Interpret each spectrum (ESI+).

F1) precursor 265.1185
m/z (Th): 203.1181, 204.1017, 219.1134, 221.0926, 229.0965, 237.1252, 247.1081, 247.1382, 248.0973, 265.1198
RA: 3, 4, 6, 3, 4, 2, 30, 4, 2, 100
ion: C12H15N2O+ (loss of CH2O3), C12H14NO2+ (loss of CH3NO2), C12H15N2O2+ (loss of CH2O2), C11H13N2O3+ (loss of C2H4O), -, C12H17N2O3+ (loss of CO), C13H15N2O3+ (loss of H2O), -, -, precursor
Best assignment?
Likely formula C13H16N2O4 ([M+H]+, ion C13H17N2O4+). Estimated probability 0.70. tR 1.1 min.

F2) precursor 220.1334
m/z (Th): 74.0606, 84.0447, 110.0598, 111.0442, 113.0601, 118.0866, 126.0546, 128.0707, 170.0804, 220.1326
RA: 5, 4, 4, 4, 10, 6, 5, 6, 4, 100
ion: C3H8NO+, C4H6NO+, C6H8NO+, C6H7O2+, C6H9O2+, C5H12NO2+, C6H8NO2+ (loss of C7H10), C6H10NO2+ (loss of C7H8), -, precursor
Annotation?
Ion formula probably C13H18NO2+. Estimated probability 0.82. tR 1.0 min.

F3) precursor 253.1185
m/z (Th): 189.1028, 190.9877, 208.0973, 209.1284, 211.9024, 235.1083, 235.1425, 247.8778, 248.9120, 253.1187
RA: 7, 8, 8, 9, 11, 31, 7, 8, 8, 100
ion: C11H13N2O+ (loss of CH2O2 + H2O), -, C11H14NO3+ (loss of CH3NO), C11H17N2O2+ (loss of CO2), -, C12H15N2O3+ (loss of H2O), -, -, -, precursor
Identity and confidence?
Likely formula C12H16N2O4 ([M+H]+, ion C12H17N2O4+). Estimated probability 0.72. tR 1.1 min.

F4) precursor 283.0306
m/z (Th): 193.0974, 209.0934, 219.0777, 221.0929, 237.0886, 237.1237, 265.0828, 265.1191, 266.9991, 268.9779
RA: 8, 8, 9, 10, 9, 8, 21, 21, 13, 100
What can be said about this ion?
No confident formula. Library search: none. tR 1.0 min.

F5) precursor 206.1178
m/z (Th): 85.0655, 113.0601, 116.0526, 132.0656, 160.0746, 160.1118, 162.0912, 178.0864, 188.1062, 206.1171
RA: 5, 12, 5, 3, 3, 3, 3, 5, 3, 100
ion: C5H9O+, C6H9O2+ (loss of C6H7N), -, -, -, C11H14N+ (loss of CH2O2), C10H12NO+ (loss of C2H4O), C10H12NO2+ (loss of C2H4), -, precursor
What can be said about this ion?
[M+H]+ of C12H15NO2; best candidate, uncertain: 5-oxo-N-phenylhexanamide, CC(=O)CCCC(=O)Nc1ccccc1. Estimated probability 0.61. tR 1.2 min.
Possible structures for C12H15NO2 [M+H]+ (probability): 5-oxo-N-phenylhexanamide, CC(=O)CCCC(=O)Nc1ccccc1: 61%; not listed: 39%

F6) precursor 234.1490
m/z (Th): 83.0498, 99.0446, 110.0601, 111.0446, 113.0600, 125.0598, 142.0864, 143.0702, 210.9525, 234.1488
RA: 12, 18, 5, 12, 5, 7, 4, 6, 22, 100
ion: C5H7O+, C5H7O2+, C6H8NO+, C6H7O2+, C6H9O2+, C7H9O2+, C7H12NO2+ (loss of C7H8), -, -, precursor
What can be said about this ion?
Ion formula probably C14H20NO2+. Estimated probability 0.79. tR 1.2 min.

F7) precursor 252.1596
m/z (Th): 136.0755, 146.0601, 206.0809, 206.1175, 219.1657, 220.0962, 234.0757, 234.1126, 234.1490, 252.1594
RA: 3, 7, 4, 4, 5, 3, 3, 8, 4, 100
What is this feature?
Ion formula probably C14H22NO3+. tR 1.0 min.

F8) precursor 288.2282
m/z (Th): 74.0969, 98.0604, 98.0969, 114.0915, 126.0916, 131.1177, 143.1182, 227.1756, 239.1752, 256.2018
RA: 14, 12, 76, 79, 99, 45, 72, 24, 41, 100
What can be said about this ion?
Neutral losses: CH4O to 256.2018. Low-mass fragments fit 143.1182 C7H15N2O+, 126.0916 C7H12NO+, 114.0915 C6H12NO+, 98.0969 C6H12N+, 98.0604 C5H8NO+, 74.0969 C4H12N+. No confident formula. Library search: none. tR 1.3 min.

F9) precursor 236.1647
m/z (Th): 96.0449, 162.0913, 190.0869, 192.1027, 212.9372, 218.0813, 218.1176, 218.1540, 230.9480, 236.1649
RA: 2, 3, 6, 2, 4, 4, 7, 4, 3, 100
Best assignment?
Composition C14H22NO2+; not identified further. A better scan would help confirm this. tR 1.3 min.

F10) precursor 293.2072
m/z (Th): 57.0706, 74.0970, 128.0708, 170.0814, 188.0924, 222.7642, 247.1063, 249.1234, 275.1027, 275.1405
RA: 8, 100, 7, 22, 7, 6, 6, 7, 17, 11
ion: C4H9+, C4H12N+, C6H10NO2+, -, -, -, -, -, -, -
What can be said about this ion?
Ion formula probably C13H29N2O5+. This ion alone may not settle the call. Estimated probability 0.73. tR 1.2 min.

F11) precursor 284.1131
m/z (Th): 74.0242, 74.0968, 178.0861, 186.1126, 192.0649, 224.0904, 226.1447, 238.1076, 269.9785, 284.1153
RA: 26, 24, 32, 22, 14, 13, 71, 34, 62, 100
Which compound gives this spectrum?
Ion formula probably C13H18NO6+. A better scan would help confirm this. tR 1.2 min.

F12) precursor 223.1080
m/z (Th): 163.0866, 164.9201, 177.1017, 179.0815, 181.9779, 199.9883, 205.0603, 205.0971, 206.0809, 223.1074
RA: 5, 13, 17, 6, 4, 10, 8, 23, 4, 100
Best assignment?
Composition C11H15N2O3+; not identified further. A better scan would help confirm this. tR 1.0 min.

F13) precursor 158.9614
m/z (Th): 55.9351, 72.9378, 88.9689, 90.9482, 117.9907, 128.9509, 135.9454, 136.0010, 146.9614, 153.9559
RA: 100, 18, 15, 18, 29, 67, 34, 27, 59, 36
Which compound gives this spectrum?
Reads as inorganic or metal-containing ion. Estimated probability 0.80. tR 1.3 min.

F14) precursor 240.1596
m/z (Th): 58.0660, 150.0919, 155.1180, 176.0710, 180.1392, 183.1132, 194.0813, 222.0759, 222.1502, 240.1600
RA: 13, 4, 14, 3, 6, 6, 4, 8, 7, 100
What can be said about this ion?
Composition C13H22NO3+; not identified further. tR 1.3 min.

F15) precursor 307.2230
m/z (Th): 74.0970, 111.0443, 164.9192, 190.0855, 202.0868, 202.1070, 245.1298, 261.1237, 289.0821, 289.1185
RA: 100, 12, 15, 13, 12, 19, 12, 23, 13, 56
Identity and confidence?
Low-mass fragments fit 74.0970 C4H12N+. No confident formula. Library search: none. tR 1.1 min.

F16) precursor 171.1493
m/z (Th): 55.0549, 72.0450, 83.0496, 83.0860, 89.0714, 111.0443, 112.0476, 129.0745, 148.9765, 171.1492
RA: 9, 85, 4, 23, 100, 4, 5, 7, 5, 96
ion: C4H7+, C3H6NO+ (loss of C6H13N), C5H7O+ (loss of C4H12N2), C6H11+ (loss of C3H8N2O), C3H9N2O+ (loss of C6H10), -, -, -, -, precursor
Best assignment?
Likely formula C9H18N2O ([M+H]+, ion C9H19N2O+). Estimated probability 0.88. tR 1.2 min.
Possible structures for C9H18N2O [M+H]+ (probability): 3-Cyclohexyl-1,1-dimethylurea, CN(C)C(=O)NC1CCCCC1: 14%; not listed: 86%

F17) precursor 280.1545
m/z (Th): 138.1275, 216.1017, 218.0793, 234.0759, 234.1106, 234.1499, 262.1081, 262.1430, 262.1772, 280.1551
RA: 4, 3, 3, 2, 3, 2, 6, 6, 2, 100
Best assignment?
Ion formula probably C15H22NO4+. tR 1.3 min.

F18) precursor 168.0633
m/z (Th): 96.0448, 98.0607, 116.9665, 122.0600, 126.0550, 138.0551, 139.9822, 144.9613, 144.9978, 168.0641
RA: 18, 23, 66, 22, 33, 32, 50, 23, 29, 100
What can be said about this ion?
Low-mass fragments fit 126.0550 C6H8NO2+, 98.0607 C5H8NO+, 96.0448 C5H6NO+. No confident formula. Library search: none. tR 1.0 min.

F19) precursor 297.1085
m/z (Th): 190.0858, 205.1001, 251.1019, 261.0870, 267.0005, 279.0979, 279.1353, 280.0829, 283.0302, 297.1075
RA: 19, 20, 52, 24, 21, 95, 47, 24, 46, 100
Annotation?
Composition C13H17N2O6+; not identified further. A better scan would help confirm this. tR 1.1 min.

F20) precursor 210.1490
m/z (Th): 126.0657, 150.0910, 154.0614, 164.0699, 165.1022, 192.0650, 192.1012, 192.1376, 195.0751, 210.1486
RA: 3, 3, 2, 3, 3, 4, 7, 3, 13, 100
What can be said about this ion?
Composition C12H20NO2+; not identified further. A better scan would help confirm this. tR 1.1 min.

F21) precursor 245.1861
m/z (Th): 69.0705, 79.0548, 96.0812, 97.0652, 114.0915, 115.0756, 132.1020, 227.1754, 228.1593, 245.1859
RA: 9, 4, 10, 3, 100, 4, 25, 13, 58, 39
ion: C5H9+, C6H7+, C6H10N+, -, C6H12NO+ (piece *C(=O)CCCCCN), C6H11O2+ (piece *CCCCCC(=O)O), C6H14NO2+ (piece *NCCCCCC(=O)O), C12H23N2O2+ (loss of H2O), C12H22NO3+ (loss of NH3), precursor
Annotation?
Likely N-(6-aminohexanoyl)-6-aminohexanoic acid, NCCCCCC(=O)NCCCCCC(=O)O (C12H24N2O3, [M+H]+). Class: Fatty Acyls. Estimated probability 0.74. tR 1.3 min.
Possible structures for C12H24N2O3 [M+H]+ (probability): N-(6-aminohexanoyl)-6-aminohexanoic acid, NCCCCCC(=O)NCCCCCC(=O)O: 74%; not listed: 26%

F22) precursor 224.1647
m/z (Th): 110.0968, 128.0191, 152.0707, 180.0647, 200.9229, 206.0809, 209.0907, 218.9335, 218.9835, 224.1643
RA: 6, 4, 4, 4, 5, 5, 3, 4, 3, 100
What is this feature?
Ion formula probably C13H22NO2+. tR 1.2 min.

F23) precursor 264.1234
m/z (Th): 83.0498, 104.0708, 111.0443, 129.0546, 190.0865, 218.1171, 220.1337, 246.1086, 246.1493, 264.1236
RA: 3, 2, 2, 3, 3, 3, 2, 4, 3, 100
ion: C5H7O+, C4H10NO2+, C6H7O2+, C6H9O3+, C11H12NO2+ (loss of C3H6O2), -, C13H18NO2+ (loss of CO2), -, -, precursor
Which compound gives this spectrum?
Composition C14H18NO4+; not identified further. A better scan would help confirm this. Estimated probability 0.93. tR 1.0 min.

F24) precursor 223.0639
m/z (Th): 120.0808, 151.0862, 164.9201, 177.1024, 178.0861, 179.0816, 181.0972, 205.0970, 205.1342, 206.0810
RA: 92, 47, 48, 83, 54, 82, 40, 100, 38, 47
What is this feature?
Low-mass fragments fit 120.0808 C8H10N+. Often a marker: 120.0808 (phenylalanine immonium); isomers are possible. No confident formula. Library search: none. tR 1.2 min.

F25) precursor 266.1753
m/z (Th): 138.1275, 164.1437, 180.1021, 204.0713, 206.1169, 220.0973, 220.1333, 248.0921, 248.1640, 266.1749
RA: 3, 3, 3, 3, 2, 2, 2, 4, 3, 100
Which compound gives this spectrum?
Likely formula C15H23NO3 ([M+H]+, ion C15H24NO3+). tR 1.0 min.

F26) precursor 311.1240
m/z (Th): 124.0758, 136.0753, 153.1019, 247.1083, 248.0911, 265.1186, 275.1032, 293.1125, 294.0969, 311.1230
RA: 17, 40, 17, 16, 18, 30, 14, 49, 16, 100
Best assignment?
Composition C14H19N2O6+; not identified further. A better scan would help confirm this. tR 1.1 min.

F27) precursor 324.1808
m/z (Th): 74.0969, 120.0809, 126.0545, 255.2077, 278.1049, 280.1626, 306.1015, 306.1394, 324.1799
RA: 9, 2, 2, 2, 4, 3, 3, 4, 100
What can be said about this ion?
Ion formula probably C17H26NO5+. This ion alone may not settle the call. tR 1.0 min.

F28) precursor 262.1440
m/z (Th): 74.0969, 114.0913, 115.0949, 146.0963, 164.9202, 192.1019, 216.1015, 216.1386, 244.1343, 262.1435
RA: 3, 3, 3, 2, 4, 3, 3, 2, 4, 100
ion: C4H12N+, C6H12NO+, -, C10H12N+, -, C11H14NO2+ (loss of C4H6O), -, C14H18NO+ (loss of CH2O2), C15H18NO2+ (loss of H2O), precursor
What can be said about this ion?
Likely formula C15H19NO3 ([M+H]+, ion C15H20NO3+). Estimated probability 0.70. tR 1.0 min.

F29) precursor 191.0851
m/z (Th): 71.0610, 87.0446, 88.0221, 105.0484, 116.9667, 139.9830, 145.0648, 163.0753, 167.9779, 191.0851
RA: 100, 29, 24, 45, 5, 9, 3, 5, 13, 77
ion: C3H7N2+, C4H7O2+, C3H6NS+, C3H9N2S+ (loss of C4H6O2), -, -, -, -, -, precursor
Identity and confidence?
Likely formula C7H14N2O2S ([M+H]+, ion C7H15N2O2S+). Estimated probability 0.77. tR 1.1 min.

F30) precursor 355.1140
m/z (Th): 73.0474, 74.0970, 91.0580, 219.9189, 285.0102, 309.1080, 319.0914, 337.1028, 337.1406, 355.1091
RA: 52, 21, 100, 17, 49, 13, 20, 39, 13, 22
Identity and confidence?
Reads as siloxane background ion. Estimated probability 0.95. tR 1.0 min.

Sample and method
Source given for the study: environmental samples
Mass spectrometer: Q Exactive HF
Study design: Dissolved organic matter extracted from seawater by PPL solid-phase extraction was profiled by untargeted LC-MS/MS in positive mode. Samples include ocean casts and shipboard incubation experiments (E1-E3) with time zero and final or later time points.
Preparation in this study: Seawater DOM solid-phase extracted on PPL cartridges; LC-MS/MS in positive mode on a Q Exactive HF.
Extract: PPL solid-phase extraction
Setting: ocean cast 43
Method: LC-MS/MS positive mode, Q Exactive HF
Material: seawater dissolved organic matter
Dataset: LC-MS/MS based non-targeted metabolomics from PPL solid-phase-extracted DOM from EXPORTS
Tags: DOM, LC-MS/MS
Repository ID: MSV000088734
